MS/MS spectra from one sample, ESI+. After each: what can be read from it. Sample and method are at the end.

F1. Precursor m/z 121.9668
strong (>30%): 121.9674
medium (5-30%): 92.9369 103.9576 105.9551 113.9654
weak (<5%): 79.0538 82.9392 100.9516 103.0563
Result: Likely inorganic or metal-containing ion. It comes off at 674 s.

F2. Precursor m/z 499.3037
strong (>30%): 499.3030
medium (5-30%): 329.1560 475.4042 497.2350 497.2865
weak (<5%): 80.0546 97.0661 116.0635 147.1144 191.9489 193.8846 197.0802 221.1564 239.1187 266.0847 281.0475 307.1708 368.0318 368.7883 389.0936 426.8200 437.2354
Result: Low-mass fragments fit 97.0661 C6H9O+. It comes off at 675 s.

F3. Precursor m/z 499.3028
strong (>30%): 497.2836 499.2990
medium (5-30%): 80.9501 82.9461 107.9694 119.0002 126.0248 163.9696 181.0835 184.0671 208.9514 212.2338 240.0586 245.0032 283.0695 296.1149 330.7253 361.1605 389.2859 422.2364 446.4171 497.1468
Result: Unknown. It comes off at 677 s.

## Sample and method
Species: Mus musculus
MS platform: maXis 4G
Study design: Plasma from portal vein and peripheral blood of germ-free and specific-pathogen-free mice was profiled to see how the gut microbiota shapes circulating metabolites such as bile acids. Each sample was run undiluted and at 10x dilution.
Material: peripheral blood plasma
Extract: methanol
Dose: undiluted
Setting: germ-free
Title: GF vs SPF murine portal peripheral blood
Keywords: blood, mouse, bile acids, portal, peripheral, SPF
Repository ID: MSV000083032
